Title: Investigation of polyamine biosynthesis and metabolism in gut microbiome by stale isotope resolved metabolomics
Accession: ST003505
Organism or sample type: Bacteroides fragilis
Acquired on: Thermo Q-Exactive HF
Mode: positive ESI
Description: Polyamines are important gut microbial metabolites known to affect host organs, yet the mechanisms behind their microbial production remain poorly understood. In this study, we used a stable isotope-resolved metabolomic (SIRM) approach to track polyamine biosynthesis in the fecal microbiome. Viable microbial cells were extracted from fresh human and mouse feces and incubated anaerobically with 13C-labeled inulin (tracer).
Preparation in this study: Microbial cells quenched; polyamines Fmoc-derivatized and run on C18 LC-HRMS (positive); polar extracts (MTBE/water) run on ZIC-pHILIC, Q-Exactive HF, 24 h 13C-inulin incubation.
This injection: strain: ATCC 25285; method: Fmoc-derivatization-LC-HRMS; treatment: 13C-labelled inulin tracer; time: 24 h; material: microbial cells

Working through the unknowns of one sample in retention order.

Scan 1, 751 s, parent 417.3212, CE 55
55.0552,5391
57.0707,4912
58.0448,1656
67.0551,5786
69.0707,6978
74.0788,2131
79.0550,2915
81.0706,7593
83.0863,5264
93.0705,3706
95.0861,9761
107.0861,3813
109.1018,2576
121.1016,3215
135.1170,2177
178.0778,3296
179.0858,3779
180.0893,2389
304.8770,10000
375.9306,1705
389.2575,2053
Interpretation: C23H45O6+; most likely C23H44O6 as [M+H]+. No structure assigned.
Fragment ions: 135.1170 = C10H15+ | 121.1016 = C9H13+ | 109.1018 = C8H13+ | 107.0861 = C8H11+ | 95.0861 = C7H11+ | 93.0705 = C7H9+ | 83.0863 = C6H11+ | 81.0706 = C6H9+ | 79.0550 = C6H7+ | 69.0707 = C5H9+ | 67.0551 = C5H7+ | 57.0707 = C4H9+ | 55.0552 = C4H7+

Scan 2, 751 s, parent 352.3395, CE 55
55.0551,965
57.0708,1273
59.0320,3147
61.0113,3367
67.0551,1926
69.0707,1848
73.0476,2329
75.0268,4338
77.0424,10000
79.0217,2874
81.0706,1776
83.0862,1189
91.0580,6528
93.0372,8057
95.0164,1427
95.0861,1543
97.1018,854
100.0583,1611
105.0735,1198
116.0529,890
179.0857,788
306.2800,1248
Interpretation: By mass alone: 97.1018 C7H13+, 95.0861 C7H11+, 83.0862 C6H11+, 81.0706 C6H9+, 69.0707 C5H9+, 67.0551 C5H7+. No confident formula. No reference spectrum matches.

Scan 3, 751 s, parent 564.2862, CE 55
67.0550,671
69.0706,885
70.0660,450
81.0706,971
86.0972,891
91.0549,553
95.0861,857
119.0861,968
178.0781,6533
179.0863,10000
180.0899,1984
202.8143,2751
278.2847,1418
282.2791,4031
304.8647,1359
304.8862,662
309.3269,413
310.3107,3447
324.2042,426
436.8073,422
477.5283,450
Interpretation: Ion formula probably C35H38N3O4+. This ion alone may not settle the call.
Fragment ions: 179.0863 = C14H11+ | 178.0781 = C14H10+• | 119.0861 = C9H11+ | 95.0861 = C7H11+ | 91.0549 = C7H7+ | 86.0972 = C5H12N+ | 81.0706 = C6H9+ | 70.0660 = C4H8N+ | 69.0706 = C5H9+ | 67.0550 = C5H7+

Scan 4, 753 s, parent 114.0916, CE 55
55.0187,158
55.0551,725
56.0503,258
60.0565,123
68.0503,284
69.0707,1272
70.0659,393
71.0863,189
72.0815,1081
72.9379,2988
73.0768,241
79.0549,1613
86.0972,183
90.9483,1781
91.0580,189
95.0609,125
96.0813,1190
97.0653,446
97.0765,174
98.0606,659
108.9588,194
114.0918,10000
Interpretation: C6H12NO+; most likely C6H11NO as [M+H]+. No structure assigned.
Candidates, with the chance of each: Caprolactam, OC1=NCCCCC1 as [M+H]+ (0.12) | Aminocaproic acid, NCCCCCC(=O)O as [M+H-H2O]+ (0.04) | Leucine, CC(C)CC(N)C(=O)O as [M+H-H2O]+ (0.04) | 3-iminohexan-2-one, CCCC(=N)C(C)=O as [M+H]+ (0.03) | something else (0.77)
Fragment ions: 114.0918 = precursor | 98.0606 = C5H8NO+ (CH4 lost) | 97.0653 = C6H9O+ (NH3 lost) | 96.0813 = C6H10N+ (H2O lost) | 86.0972 = C5H12N+ (CO lost) | 79.0549 = C6H7+ (H2O + NH3 lost) | 72.0815 = C4H10N+ (C2H2O lost) | 71.0863 = C5H11+ (HNCO lost) | 70.0659 = C4H8N+ (C2H4O lost) | 69.0707 = C5H9+ (CH3NO lost) | 68.0503 = C4H6N+ (C2H6O lost) | 56.0503 = C3H6N+ (C3H6O lost) | 55.0551 = C4H7+ (C2H5NO lost) | 55.0187 = C3H3O+ (C3H9N lost)

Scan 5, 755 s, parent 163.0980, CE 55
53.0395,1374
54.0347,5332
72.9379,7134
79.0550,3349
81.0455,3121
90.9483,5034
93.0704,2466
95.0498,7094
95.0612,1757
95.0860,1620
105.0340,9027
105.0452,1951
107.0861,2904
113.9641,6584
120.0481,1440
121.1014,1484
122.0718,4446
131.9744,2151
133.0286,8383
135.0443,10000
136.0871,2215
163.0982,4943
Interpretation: Ion formula C8H11N4+; adduct and structure open. Some main peaks are unassigned, so the spectrum may be mixed.

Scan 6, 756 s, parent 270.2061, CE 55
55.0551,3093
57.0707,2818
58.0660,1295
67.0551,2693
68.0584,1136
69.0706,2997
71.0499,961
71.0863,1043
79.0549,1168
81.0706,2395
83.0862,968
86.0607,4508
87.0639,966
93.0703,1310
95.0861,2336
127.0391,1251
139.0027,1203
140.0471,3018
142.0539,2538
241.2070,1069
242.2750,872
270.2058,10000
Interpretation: By mass alone: 127.0391 C6H7O3+, 95.0861 C7H11+, 93.0703 C7H9+, 86.0607 C4H8NO+, 83.0862 C6H11+, 81.0706 C6H9+, 79.0549 C6H7+, 71.0863 C5H11+, 71.0499 C4H7O+, 69.0706 C5H9+, 67.0551 C5H7+. No confident formula. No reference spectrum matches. The spectrum may be mixed.

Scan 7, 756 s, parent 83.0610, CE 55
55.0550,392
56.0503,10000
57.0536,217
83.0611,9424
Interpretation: C4H7N2+; most likely C4H6N2 as [M+H]+. No structure assigned.
Candidates for C4H6N2 [M+H]+, with the chance of each: Fomepizole, Cc1cn[nH]c1 (0.29) | 4-methylimidazole, Cc1cnc[nH]1 (0.08) | 1-Methylimidazole, Cn1ccnc1 (0.08) | 2-Methylimidazole, Cc1ncc[nH]1 (0.04) | something else (0.51)
Fragment ions: 83.0611 = precursor | 56.0503 = C3H6N+ (HCN lost)

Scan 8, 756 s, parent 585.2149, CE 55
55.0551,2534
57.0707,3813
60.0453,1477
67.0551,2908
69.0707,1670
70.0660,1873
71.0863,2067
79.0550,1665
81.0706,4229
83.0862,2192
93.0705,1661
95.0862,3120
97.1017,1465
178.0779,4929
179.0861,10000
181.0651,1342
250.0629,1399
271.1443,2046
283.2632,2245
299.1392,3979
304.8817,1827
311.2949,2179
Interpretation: C35H34KN2O4+; most likely C35H34N2O4 as [M+K]+. No structure assigned. This ion alone may not settle the call.
Fragment ions: 250.0629 = C16H10O3+• | 181.0651 = C13H9O+ | 179.0861 = C14H11+ | 178.0779 = C14H10+• | 97.1017 = C7H13+ | 95.0862 = C7H11+ | 93.0705 = C7H9+ | 83.0862 = C6H11+ | 81.0706 = C6H9+ | 79.0550 = C6H7+ | 71.0863 = C5H11+ | 70.0660 = C4H8N+ | 69.0707 = C5H9+ | 67.0551 = C5H7+ | 60.0453 = C2H6NO+ | 57.0707 = C4H9+ | 55.0551 = C4H7+

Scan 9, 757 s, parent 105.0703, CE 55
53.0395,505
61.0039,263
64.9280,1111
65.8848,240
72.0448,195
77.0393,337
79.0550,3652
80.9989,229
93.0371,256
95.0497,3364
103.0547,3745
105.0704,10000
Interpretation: Ion formula C8H9+; adduct and structure open. May be an in-source fragment.

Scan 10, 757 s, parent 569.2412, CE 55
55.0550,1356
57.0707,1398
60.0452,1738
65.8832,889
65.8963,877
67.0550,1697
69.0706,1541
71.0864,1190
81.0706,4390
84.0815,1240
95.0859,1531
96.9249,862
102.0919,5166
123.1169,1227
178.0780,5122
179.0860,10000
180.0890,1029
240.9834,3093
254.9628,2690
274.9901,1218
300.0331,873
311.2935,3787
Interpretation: C35H34N2NaO4+; most likely C35H34N2O4 as [M+Na]+. No structure assigned. This ion alone may not settle the call.
Fragment ions: 179.0860 = C14H11+ | 178.0780 = C14H10+• | 123.1169 = C9H15+ | 102.0919 = C5H12NO+ | 95.0859 = C7H11+ | 84.0815 = C5H10N+ | 81.0706 = C6H9+ | 71.0864 = C5H11+ | 69.0706 = C5H9+ | 67.0550 = C5H7+ | 60.0452 = C2H6NO+ | 57.0707 = C4H9+ | 55.0550 = C4H7+

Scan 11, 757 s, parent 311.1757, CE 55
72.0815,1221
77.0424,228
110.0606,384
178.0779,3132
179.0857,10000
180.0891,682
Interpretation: [M+H]+ of C19H22N2O2; a weak lead is NCCCCNC(=O)OCC1c2ccccc2-c2ccccc21 or something close to it. Class: Fluorenes.
Candidates for C19H22N2O2 [M+H]+, with the chance of each: NCCCCNC(=O)OCC1c2ccccc2-c2ccccc21 (0.46) | something else (0.54)
Fragment ions: 179.0857 = C14H11+ (C5H12N2O2 lost) | 178.0779 = C14H10+• | 72.0815 = C4H10N+

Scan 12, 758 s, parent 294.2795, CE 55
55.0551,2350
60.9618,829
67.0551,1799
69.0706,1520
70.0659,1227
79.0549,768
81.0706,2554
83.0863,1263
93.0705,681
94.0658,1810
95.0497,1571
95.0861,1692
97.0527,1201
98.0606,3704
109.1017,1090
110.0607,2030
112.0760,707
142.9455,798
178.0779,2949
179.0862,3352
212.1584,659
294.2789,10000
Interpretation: C19H36NO+; most likely C19H35NO as [M+H]+. No structure assigned.
Fragment ions: 294.2789 = precursor | 112.0760 = C6H10NO+ (C13H26 lost) | 110.0607 = C6H8NO+ (C13H28 lost) | 109.1017 = C8H13+ (C11H23NO lost) | 98.0606 = C5H8NO+ (C14H28 lost) | 95.0861 = C7H11+ (C12H25NO lost) | 95.0497 = C6H7O+ (C13H29N lost) | 94.0658 = C6H8N+ | 93.0705 = C7H9+ | 83.0863 = C6H11+ | 81.0706 = C6H9+ | 79.0549 = C6H7+ | 70.0659 = C4H8N+ | 69.0706 = C5H9+ | 67.0551 = C5H7+ | 55.0551 = C4H7+

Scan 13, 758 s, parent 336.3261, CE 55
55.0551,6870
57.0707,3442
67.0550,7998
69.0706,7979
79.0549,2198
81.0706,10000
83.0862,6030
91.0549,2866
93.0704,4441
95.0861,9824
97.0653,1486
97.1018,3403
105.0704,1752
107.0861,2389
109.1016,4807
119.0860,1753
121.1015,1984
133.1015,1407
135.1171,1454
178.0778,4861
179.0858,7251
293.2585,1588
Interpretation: A weak lead: FA 22:2 amide, C22H41NO, [M+H]+.
Fragment ions: 135.1171 = C10H15+ | 133.1015 = C10H13+ | 121.1015 = C9H13+ | 119.0860 = C9H11+ | 109.1016 = C8H13+ | 107.0861 = C8H11+ | 105.0704 = C8H9+ | 97.1018 = C7H13+ | 97.0653 = C6H9O+ | 95.0861 = C7H11+ | 93.0704 = C7H9+ | 91.0549 = C7H7+ | 83.0862 = C6H11+ | 81.0706 = C6H9+ | 79.0549 = C6H7+ | 69.0706 = C5H9+ | 67.0550 = C5H7+ | 57.0707 = C4H9+ | 55.0551 = C4H7+

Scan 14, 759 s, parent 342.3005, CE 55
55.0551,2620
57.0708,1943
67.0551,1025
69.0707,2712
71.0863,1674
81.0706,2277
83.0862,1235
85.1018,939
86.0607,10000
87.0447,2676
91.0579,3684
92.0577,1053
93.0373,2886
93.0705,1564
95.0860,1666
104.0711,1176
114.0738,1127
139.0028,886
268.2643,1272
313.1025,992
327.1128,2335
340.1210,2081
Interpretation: [M+H]+ of C20H39NO3; a weak lead is GABA-C16:0, CCCCCCCCCCCCCCCC(=O)NCCCC(=O)O or something close to it.
Candidates for C20H39NO3 [M+H]+, with the chance of each: GABA-C16:0, CCCCCCCCCCCCCCCC(=O)NCCCC(=O)O (0.52) | N-octadecanoyl-glycine, CCCCCCCCCCCCCCCCCC(=O)NCC(=O)O (0.05) | something else (0.43)
Fragment ions: 268.2643 = C17H34NO+ (C3H6O2 lost) | 104.0711 = C4H10NO2+ | 95.0860 = C7H11+ | 93.0705 = C7H9+ | 87.0447 = C4H7O2+ | 86.0607 = C4H8NO+ | 85.1018 = C6H13+ | 83.0862 = C6H11+ | 81.0706 = C6H9+ | 71.0863 = C5H11+ | 69.0707 = C5H9+ | 67.0551 = C5H7+ | 57.0708 = C4H9+ | 55.0551 = C4H7+

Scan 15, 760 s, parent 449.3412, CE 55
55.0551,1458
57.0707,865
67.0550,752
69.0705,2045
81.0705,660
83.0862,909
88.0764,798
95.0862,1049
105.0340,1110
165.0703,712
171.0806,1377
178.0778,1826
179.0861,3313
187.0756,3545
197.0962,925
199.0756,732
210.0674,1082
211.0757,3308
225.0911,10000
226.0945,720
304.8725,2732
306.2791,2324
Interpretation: Ion formula probably C31H45O2+.
Candidates, with the chance of each: CC(=CCC1=C(C)C(=O)c2ccccc2C1=O)CCC=C(C)CCCC(C)CCCC(C)C as [M+H]+ (0.21) | CC1=C(C=CC(C)(O)CCCC(C)CCCC(C)CCCC(C)C)C(=O)c2ccccc2C1=O as [M+H-H2O]+ (0.07) | something else (0.72)
Fragment ions: 211.0757 = C14H11O2+ | 199.0756 = C13H11O2+ | 197.0962 = C14H13O+ | 187.0756 = C12H11O2+ | 179.0861 = C14H11+ | 178.0778 = C14H10+• | 171.0806 = C12H11O+ | 165.0703 = C13H9+ | 105.0340 = C7H5O+ | 95.0862 = C7H11+ | 83.0862 = C6H11+ | 81.0705 = C6H9+ | 69.0705 = C5H9+ | 67.0550 = C5H7+ | 57.0707 = C4H9+ | 55.0551 = C4H7+

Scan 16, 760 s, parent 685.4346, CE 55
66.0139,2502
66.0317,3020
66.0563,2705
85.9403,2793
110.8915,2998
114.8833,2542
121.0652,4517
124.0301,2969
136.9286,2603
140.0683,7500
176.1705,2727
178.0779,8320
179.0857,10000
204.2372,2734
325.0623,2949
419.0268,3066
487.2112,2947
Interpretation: Ion formula C42H63NaO4P+; adduct and structure open. This ion alone may not settle the call.

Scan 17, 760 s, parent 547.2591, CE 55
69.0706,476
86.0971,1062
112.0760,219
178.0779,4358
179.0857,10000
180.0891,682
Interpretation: Ion formula probably C35H35N2O4+.
Fragment ions: 179.0857 = C14H11+ | 178.0779 = C14H10+• | 86.0971 = C5H12N+ | 69.0706 = C5H9+

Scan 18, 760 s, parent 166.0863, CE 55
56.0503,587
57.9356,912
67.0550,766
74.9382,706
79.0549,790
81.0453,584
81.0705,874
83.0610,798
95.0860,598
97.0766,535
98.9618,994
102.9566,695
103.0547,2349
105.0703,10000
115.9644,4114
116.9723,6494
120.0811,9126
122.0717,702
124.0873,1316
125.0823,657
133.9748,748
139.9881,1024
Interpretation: C9H12NO2+; most likely C9H11NO2 as [M+H]+. No structure assigned.
Fragment ions: 120.0811 = C8H10N+ (CH2O2 lost) | 105.0703 = C8H9+ (CH3NO2 lost) | 103.0547 = C8H7+ (CH5NO2 lost) | 95.0860 = C7H11+ (C2HNO2 lost) | 81.0705 = C6H9+ (C3H3NO2 lost) | 79.0549 = C6H7+ (C3H5NO2 lost) | 67.0550 = C5H7+ (C4H5NO2 lost) | 56.0503 = C3H6N+ (C6H6O2 lost)

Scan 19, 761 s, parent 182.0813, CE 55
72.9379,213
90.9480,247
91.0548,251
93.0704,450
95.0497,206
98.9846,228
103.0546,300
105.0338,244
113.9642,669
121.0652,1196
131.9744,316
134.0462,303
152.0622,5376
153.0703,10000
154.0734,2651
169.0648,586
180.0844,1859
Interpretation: Ion formula C9H12NO3+; adduct and structure open. Some main peaks are unassigned, so the spectrum may be mixed.

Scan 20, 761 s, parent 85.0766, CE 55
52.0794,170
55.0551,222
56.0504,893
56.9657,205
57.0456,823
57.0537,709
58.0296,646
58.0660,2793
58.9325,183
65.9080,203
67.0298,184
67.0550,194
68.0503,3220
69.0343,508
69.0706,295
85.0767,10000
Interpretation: C4H9N2+; most likely C4H8N2 as [M+H]+. No structure assigned.
Fragment ions: 85.0767 = precursor | 68.0503 = C4H6N+ (NH3 lost) | 58.0660 = C3H8N+ (HCN lost) | 57.0456 = C2H5N2+ (C2H4 lost) | 56.0504 = C3H6N+ (CH3N lost)

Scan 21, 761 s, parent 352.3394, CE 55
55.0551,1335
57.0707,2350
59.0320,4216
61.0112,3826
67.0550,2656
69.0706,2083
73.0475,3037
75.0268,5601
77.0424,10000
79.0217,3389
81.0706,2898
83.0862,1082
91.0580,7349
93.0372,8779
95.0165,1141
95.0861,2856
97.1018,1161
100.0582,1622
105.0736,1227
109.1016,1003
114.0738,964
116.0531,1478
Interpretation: By mass alone: 109.1016 C8H13+, 97.1018 C7H13+, 95.0861 C7H11+, 83.0862 C6H11+, 81.0706 C6H9+, 69.0706 C5H9+, 67.0550 C5H7+. No confident formula. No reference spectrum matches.

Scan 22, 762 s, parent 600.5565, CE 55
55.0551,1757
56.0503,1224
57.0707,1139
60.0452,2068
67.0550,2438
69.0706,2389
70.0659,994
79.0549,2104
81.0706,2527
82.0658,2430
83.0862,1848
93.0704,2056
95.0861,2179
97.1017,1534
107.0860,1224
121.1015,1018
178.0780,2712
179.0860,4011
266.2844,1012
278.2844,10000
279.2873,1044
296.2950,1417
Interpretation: Ion formula probably C36H74NO5+.
Fragment ions: 121.1015 = C9H13+ | 107.0860 = C8H11+ | 97.1017 = C7H13+ | 95.0861 = C7H11+ | 93.0704 = C7H9+ | 83.0862 = C6H11+ | 82.0658 = C5H8N+ | 81.0706 = C6H9+ | 79.0549 = C6H7+ | 70.0659 = C4H8N+ | 69.0706 = C5H9+ | 67.0550 = C5H7+ | 60.0452 = C2H6NO+ | 57.0707 = C4H9+ | 56.0503 = C3H6N+ | 55.0551 = C4H7+
